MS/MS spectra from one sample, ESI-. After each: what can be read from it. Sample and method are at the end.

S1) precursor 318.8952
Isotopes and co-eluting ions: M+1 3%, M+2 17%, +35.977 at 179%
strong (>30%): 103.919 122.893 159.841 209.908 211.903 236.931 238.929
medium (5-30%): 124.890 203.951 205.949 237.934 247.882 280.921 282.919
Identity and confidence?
Likely inorganic or metal-containing ion. Retention 3.0 min. Energy setting: 30.

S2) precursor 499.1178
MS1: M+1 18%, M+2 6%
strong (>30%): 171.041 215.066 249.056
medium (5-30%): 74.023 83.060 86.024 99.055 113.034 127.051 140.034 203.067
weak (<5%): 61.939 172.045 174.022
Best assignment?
Ion formula C16H27N4O10S2-; adduct and structure open. Another ion of the same compound would help confirm this. Retention 3.0 min. Energy setting: 30.
Annotated peaks: 74.023 = C2H4NO2- | 83.060 = C4H7N2- | 86.024 = C3H4NO2- | 99.055 = C4H7N2O- | 113.034 = C4H5N2O2- | 127.051 = C5H7N2O2- | 140.034 = C6H6NO3- | 174.022 = C6H8NO3S- | 203.067 = C8H15N2S2- | 249.056 = C4H13N2O10-

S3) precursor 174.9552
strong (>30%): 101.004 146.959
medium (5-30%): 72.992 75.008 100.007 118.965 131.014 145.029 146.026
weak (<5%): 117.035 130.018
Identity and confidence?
Precursor loses CO to 146.959. Retention 3.3 min. Energy setting: 30.

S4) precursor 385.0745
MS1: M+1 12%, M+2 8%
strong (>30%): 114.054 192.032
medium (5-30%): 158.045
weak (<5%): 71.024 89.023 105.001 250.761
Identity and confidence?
Ion formula C12H21N2O8S2-; adduct and structure open. Retention 3.0 min. Energy setting: 30.
Annotated peaks: 158.045 = C6H8NO4- | 192.032 = C6H10NO4S-

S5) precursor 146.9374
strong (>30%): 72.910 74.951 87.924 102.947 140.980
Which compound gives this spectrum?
Likely inorganic or metal-containing ion. Retention 4.1 min. Energy setting: 30.

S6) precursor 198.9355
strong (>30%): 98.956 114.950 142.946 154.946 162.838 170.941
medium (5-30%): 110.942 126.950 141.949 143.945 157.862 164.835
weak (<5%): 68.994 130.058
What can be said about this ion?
Likely inorganic or metal-containing ion. Retention 6.2 min. Energy setting: 30.

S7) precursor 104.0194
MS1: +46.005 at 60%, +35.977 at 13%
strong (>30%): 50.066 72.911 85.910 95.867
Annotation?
Likely inorganic or metal-containing ion. Retention 7.9 min. Energy setting: 30.

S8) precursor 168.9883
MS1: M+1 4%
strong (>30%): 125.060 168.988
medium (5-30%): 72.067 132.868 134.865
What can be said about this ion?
Likely inorganic or metal-containing ion. A better scan would help confirm this. Retention 5.1 min. Energy setting: 30.

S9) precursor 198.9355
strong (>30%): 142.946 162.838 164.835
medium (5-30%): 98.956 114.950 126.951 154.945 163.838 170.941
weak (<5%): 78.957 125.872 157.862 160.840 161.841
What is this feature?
Likely inorganic or metal-containing ion. Retention 3.5 min. Energy setting: 30.

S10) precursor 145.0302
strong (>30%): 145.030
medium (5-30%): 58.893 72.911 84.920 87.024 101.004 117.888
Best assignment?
Likely inorganic or metal-containing ion. Retention 6.0 min. Energy setting: 30.

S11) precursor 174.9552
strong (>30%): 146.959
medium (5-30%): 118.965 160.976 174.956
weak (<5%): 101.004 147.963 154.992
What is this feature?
Likely inorganic or metal-containing ion. A better scan would help confirm this. Retention 7.4 min. Energy setting: 30.

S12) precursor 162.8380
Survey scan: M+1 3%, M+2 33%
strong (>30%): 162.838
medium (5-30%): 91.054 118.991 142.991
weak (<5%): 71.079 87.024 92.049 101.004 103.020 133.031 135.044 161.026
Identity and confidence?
Not annotated. Retention 6.7 min. Energy setting: 30.

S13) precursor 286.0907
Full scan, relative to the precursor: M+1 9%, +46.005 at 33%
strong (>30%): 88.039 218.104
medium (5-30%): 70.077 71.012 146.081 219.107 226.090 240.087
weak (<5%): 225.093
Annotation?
Ion formula C10H17NNaO7-; adduct and structure open. Another ion of the same compound would help confirm this. Retention 4.5 min. Energy setting: 30.

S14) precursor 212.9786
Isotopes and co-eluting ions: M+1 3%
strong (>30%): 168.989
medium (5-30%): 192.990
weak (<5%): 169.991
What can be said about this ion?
[M-H]- of C4HF7O2, probably PFBA, O=C(O)C(F)(F)C(F)(F)C(F)(F)F. A better scan would help confirm this. Retention 7.3 min. Energy setting: 30.
Annotated peaks: 168.989 = C3F7- (CO2 lost)
Ranked candidates for C4HF7O2 [M-H]-: PFBA, O=C(O)C(F)(F)C(F)(F)C(F)(F)F (0.89) | none of these (0.11)

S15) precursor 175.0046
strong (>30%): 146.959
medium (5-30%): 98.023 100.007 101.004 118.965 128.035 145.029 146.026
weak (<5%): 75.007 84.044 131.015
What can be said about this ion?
Precursor loses C2H2O3 to 101.004. Retention 4.8 min. Energy setting: 30.

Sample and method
Sample origin: Homo sapiens
Mass spectrometer: Agilent 6545 QTOF
Study design: Metabolomic profiling of triple-negative breast cancer MDA-MB-231 cells with or without knockdown of the histone demethylase KDM2B. Control (empty vector) and shKDM2B cells were compared, with four biological replicates each, in positive and negative ionization modes.
Extract: 80% methanol
Strain: MDA-MB-231
Material: breast cancer cells
Genotype: control (empty vector)
Sample: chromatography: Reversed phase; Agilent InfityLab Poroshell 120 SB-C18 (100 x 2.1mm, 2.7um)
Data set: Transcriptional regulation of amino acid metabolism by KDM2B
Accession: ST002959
